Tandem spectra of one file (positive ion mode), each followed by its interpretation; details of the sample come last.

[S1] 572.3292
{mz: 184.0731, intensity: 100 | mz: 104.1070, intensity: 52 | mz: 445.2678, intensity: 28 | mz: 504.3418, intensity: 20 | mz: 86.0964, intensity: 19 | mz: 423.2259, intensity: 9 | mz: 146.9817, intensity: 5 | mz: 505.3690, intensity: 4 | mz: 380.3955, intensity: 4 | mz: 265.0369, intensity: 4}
Small ions: 104.1070 C5H14NO+, 86.0964 C5H12N+. Elutes at 388 s.

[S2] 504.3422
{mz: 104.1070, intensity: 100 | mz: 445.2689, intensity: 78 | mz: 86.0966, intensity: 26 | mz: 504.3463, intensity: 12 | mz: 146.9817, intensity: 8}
Tentatively the lipid LPC O-16:0 (C24H52NO6P, [M+Na]+). Elutes at 389 s.
Peak formulas, by exact mass: m/z 86.0966 C5H12N+; m/z 104.1070 C5H14NO+; m/z 146.9817 C2H5NaO4P+; m/z 445.2689 C21H43NaO6P+; m/z 504.3463 C24H52NNaO6P+ (precursor)

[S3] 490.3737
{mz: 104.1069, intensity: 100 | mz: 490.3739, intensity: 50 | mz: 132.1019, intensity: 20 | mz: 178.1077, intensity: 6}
[M+H]+ of C26H51NO7; probably LDGCC 16:0, CCCCCCCCCCCCCCCC(=O)OCC(O)COC(OCC[N+](C)(C)C)C(=O)[O-] or a near isomer. Elutes at 389 s.
Structure candidates for C26H51NO7 [M+H]+, most likely first: LDGCC 16:0, CCCCCCCCCCCCCCCC(=O)OCC(O)COC(OCC[N+](C)(C)C)C(=O)[O-] 0.83; not listed 0.17
Peak formulas, by exact mass: m/z 104.1069 C5H14NO+; m/z 132.1019 C6H14NO2+; m/z 178.1077 C7H16NO4+; m/z 490.3739 C26H52NO7+ (precursor)

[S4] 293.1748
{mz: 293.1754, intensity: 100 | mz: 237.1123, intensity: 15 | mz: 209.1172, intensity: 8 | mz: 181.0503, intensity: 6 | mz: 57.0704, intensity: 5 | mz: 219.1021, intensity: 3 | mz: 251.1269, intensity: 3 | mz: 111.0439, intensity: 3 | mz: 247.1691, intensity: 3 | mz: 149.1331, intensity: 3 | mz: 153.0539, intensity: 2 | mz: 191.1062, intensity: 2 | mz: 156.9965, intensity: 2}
C17H25O4+; most likely C17H24O4 as [M+H]+. No structure assigned. A better scan would help confirm this. Elutes at 392 s.
Peak formulas, by exact mass: m/z 57.0704 C4H9+; m/z 111.0439 C6H7O2+; m/z 149.1331 C11H17+; m/z 153.0539 C8H9O3+; m/z 181.0503 C9H9O4+; m/z 191.1062 C12H15O2+; m/z 209.1172 C12H17O3+; m/z 219.1021 C13H15O3+; m/z 237.1123 C13H17O4+; m/z 247.1691 C16H23O2+; m/z 251.1269 C14H19O4+; m/z 293.1754 C17H25O4+ (precursor)

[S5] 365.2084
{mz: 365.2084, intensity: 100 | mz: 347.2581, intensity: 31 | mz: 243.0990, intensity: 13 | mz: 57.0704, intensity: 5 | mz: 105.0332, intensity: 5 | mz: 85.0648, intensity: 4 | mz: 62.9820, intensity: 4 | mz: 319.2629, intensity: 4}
Small ions: 85.0648 C5H9O+, 57.0704 C4H9+. Elutes at 394 s.

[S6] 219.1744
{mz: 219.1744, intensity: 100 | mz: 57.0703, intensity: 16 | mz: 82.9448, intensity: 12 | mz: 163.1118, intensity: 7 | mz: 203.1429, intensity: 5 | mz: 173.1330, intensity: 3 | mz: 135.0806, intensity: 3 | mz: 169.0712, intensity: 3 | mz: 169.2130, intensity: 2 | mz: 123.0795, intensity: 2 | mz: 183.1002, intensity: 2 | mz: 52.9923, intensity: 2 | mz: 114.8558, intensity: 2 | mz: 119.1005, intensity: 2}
The ion is C15H23O+. A better scan would help confirm this. Elutes at 396 s.
Structure candidates, most likely first: C=C1C=C(C(C)(C)C)C(=O)C(C(C)(C)C)=C1 as [M+H]+ 0.15; 3,5-Di-tert-butyl-4-hydroxybenzyl alcohol, CC(C)(C)c1cc(CO)cc(C(C)(C)C)c1O as [M+H-H2O]+ 0.10; 3,5-Di-tert-butylbenzaldehyde, CC(C)(C)c1cc(C=O)cc(C(C)(C)C)c1 as [M+H]+ 0.08; not listed 0.67
Peak formulas, by exact mass: m/z 57.0703 C4H9+; m/z 123.0795 C8H11O+; m/z 135.0806 C9H11O+; m/z 163.1118 C11H15O+; m/z 173.1330 C13H17+; m/z 203.1429 C14H19O+; m/z 219.1744 C15H23O+ (precursor)

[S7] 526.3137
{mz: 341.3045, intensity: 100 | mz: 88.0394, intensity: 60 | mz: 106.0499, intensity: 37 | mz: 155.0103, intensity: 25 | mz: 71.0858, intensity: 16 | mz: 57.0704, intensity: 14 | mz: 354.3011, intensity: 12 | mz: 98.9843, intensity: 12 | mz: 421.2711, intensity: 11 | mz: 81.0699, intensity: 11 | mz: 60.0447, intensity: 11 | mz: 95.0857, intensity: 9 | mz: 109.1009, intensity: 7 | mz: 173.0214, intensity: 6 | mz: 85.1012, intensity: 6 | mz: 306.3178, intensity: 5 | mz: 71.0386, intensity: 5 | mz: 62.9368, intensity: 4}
Tentatively the lipid LPS 18:0 (C24H48NO9P, [M+H]+). Elutes at 404 s.
Peak formulas, by exact mass: m/z 57.0704 C4H9+; m/z 60.0447 C2H6NO+; m/z 71.0858 C5H11+; m/z 81.0699 C6H9+; m/z 85.1012 C6H13+; m/z 88.0394 C3H6NO2+; m/z 95.0857 C7H11+; m/z 98.9843 H4O4P+; m/z 106.0499 C3H8NO3+; m/z 109.1009 C8H13+; m/z 155.0103 C3H8O5P+; m/z 173.0214 C3H10O6P+; m/z 341.3045 C21H41O3+; m/z 354.3011 C21H40NO3+; m/z 421.2711 C21H42O6P+

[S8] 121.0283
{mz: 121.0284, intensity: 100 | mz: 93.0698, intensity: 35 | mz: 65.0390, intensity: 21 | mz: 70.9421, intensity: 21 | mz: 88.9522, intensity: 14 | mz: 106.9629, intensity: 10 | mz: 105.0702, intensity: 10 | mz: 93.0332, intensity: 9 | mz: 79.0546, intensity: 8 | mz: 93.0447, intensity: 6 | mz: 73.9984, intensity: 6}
The ion is C7H5O2+. Elutes at 405 s.

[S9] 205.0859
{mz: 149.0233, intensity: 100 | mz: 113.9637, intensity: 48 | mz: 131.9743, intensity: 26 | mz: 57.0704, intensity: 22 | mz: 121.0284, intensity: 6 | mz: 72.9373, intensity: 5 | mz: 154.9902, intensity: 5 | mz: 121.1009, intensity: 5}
[M+H-H2O]+ of C12H14O4, probably Monobutyl phthalate, CCCCOC(=O)c1ccccc1C(=O)O. Likely class: Benzene and substituted derivatives. Elutes at 405 s.
Structure candidates for C12H14O4 [M+H-H2O]+, most likely first: Monobutyl phthalate, CCCCOC(=O)c1ccccc1C(=O)O 0.74; not listed 0.26
Peak formulas, by exact mass: m/z 57.0704 C4H9+ (piece *CCCC); m/z 121.0284 C7H5O2+ (piece *c1ccccc1C(=O)O); m/z 121.1009 C9H13+; m/z 149.0233 C8H5O3+ (piece *C(=O)c1ccccc1C(=O)O)

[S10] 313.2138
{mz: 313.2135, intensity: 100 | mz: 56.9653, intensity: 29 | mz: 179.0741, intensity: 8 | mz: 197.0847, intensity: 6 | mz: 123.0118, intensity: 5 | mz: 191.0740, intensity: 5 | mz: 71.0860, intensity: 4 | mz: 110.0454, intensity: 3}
Tentative composition C19H30NaO2+. Another ion of the same compound would help confirm this. Elutes at 418 s.

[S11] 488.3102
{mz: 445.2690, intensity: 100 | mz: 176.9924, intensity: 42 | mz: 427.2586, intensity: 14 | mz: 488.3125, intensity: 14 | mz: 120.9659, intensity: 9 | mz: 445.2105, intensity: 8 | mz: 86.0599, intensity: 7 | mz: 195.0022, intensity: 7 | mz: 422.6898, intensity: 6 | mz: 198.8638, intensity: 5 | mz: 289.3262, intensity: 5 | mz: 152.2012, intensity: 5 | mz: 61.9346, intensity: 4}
Likely the lipid LPE O-18:1 (C23H48NO6P, [M+Na]+). Elutes at 422 s.
Peak formulas, by exact mass: m/z 86.0599 C4H8NO+; m/z 176.9924 C3H7NaO5P+; m/z 195.0022 C3H9NaO6P+; m/z 427.2586 C21H41NaO5P+; m/z 445.2690 C21H43NaO6P+; m/z 488.3125 C23H48NNaO6P+ (precursor)

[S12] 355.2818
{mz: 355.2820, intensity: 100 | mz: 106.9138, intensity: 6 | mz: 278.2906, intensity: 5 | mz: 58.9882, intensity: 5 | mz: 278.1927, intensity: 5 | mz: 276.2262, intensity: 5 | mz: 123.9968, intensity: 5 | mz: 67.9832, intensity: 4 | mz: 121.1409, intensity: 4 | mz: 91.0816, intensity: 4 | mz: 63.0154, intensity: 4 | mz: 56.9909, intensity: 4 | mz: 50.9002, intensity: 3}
The ion is C19H40NaO4+. Another ion of the same compound would help confirm this. Elutes at 423 s.

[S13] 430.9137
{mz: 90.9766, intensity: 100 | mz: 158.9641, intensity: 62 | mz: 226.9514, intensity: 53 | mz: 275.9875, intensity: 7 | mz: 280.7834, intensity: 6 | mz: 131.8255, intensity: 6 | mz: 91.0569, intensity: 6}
Likely salt cluster ion: C6H6O12Na7+. Elutes at 424 s.

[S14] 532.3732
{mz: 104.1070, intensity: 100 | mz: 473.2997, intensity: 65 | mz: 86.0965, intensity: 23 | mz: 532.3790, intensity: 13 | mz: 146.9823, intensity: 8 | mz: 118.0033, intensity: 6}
Likely the lipid LPC O-18:0 (C26H56NO6P, [M+Na]+). Elutes at 429 s.
Peak formulas, by exact mass: m/z 86.0965 C5H12N+; m/z 104.1070 C5H14NO+; m/z 146.9823 C2H5NaO4P+; m/z 473.2997 C23H47NaO6P+; m/z 532.3790 C26H56NNaO6P+ (precursor)

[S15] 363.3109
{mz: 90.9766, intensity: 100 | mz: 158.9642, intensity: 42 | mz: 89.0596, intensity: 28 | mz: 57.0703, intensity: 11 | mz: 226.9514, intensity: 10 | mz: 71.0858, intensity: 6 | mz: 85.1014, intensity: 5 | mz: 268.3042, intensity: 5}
Tentative composition C20H43O5+. Much of the strong signal is not assigned to this ion. Elutes at 432 s.

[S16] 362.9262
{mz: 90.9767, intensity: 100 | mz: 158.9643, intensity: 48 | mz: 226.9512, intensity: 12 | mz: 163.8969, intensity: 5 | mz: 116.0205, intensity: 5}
Likely salt cluster ion: C5H5O10Na6+. Elutes at 433 s.

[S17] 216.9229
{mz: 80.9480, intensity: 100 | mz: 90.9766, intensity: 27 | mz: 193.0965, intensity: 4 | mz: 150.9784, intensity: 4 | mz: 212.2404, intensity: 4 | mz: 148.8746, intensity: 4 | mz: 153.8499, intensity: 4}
Reads as inorganic or metal-containing ion. Elutes at 433 s.

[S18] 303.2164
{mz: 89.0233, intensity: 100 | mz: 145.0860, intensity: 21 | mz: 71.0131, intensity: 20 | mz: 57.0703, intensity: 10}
[M+H]+ of C16H30O5; best candidate, uncertain: dibutyl 2-butoxybutanedioate, CCCCOC(=O)CC(OCCCC)C(=O)OCCCC. Elutes at 436 s.
Structure candidates for C16H30O5 [M+H]+, most likely first: dibutyl 2-butoxybutanedioate, CCCCOC(=O)CC(OCCCC)C(=O)OCCCC 0.60; bis(2-methylpropyl) 2-(2-methylpropoxy)butanedioate, CC(C)COC(=O)CC(OCC(C)C)C(=O)OCC(C)C 0.09; not listed 0.31
Peak formulas, by exact mass: m/z 57.0703 C4H9+; m/z 71.0131 C3H3O2+; m/z 89.0233 C3H5O3+; m/z 145.0860 C7H13O3+

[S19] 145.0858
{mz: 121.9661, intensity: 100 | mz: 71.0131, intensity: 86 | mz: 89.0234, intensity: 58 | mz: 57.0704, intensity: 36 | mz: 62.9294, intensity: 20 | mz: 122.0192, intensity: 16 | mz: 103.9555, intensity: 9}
C7H13O3+; most likely C7H12O3 as [M+H]+. No structure assigned. Elutes at 436 s.
Structure candidates for C7H12O3 [M+H]+, most likely first: butyl 3-oxopropanoate, CCCCOC(=O)CC=O 0.45; not listed 0.55
Peak formulas, by exact mass: m/z 57.0704 C4H9+; m/z 71.0131 C3H3O2+; m/z 89.0234 C3H5O3+

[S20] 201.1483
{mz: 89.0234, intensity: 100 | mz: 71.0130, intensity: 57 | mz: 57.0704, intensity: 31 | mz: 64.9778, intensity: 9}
C11H21O3+; most likely C11H20O3 as [M+H]+. No structure assigned. Elutes at 436 s.
Structure candidates for C11H20O3 [M+H]+, most likely first: octyl 3-oxopropanoate, CCCCCCCCOC(=O)CC=O 0.11; butyl 3-butoxyprop-2-enoate, CCCCOC=CC(=O)OCCCC 0.09; not listed 0.80
Peak formulas, by exact mass: m/z 57.0704 C4H9+; m/z 71.0130 C3H3O2+; m/z 89.0234 C3H5O3+

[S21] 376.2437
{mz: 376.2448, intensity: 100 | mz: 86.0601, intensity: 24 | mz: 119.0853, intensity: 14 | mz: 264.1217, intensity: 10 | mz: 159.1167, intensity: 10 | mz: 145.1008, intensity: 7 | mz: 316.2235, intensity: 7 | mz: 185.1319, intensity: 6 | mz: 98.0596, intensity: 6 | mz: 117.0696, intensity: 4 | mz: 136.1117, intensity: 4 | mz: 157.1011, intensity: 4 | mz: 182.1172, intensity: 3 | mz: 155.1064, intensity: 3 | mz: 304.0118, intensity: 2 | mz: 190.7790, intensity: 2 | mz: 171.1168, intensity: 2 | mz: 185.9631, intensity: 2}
Neutral losses: C2H4O2 to 316.2235. Small ions: 171.1168 C13H15+, 159.1167 C12H15+, 157.1011 C12H13+, 155.1064 C9H15O2+, 145.1008 C11H13+, 136.1117 C9H14N+, 119.0853 C9H11+, 117.0696 C9H9+, 86.0601 C4H8NO+. Elutes at 437 s.

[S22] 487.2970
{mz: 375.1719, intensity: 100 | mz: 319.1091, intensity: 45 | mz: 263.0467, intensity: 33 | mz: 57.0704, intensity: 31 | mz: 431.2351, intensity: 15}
[M+H]+ of C29H43O4P; best candidate, uncertain: CC(C)(C)c1cc2c(c(C(C)(C)C)c1)OP(=O)(O)Oc1c(cc(C(C)(C)C)cc1C(C)(C)C)C2. Likely class: Organic phosphoric acids and derivatives. Elutes at 439 s.
Structure candidates for C29H43O4P [M+H]+, most likely first: CC(C)(C)c1cc2c(c(C(C)(C)C)c1)OP(=O)(O)Oc1c(cc(C(C)(C)C)cc1C(C)(C)C)C2 0.54; CC(C)(C)c1ccc2c(C(C)(C)C)c1Cc1c(C(C)(C)C)ccc(c1C(C)(C)C)OP(=O)(O)O2 0.04; COP1(=O)Oc2c(cc(C(C)(C)C)cc2C(C)(C)C)-c2cc(C(C)(C)C)cc(C(C)(C)C)c2O1 0.04; CC(C)(C)c1cc2c(c(C(C)(C)C)c1)Cc1c(cc(C(C)(C)C)cc1C(C)(C)C)OP(=O)(O)O2 0.04; not listed 0.34
Peak formulas, by exact mass: m/z 57.0704 C4H9+; m/z 263.0467 C13H12O4P+; m/z 319.1091 C17H20O4P+; m/z 375.1719 C21H28O4P+; m/z 431.2351 C25H36O4P+

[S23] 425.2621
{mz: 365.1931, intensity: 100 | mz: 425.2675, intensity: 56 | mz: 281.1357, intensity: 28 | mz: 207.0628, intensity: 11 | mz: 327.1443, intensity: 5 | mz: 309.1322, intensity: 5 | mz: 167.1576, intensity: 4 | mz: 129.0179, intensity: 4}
Ranked ion formulas (unconfirmed): C20H38N2NaO6+ (score 0.10, explains 65%). Elutes at 441 s.

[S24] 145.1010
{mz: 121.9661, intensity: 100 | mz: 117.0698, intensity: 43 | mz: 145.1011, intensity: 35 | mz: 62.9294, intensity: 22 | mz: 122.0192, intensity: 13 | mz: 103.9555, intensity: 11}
The ion is C11H13+. A better scan would help confirm this. Much of the strong signal is not assigned to this ion. Elutes at 443 s.

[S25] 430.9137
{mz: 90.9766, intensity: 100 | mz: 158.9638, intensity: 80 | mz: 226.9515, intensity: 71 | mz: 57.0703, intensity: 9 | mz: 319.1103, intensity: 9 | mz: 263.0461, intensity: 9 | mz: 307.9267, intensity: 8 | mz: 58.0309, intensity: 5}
Likely salt cluster ion: C6H6O12Na7+. Elutes at 447 s.

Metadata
Source given for the study: environmental samples
MS platform: Q Exactive
Preparation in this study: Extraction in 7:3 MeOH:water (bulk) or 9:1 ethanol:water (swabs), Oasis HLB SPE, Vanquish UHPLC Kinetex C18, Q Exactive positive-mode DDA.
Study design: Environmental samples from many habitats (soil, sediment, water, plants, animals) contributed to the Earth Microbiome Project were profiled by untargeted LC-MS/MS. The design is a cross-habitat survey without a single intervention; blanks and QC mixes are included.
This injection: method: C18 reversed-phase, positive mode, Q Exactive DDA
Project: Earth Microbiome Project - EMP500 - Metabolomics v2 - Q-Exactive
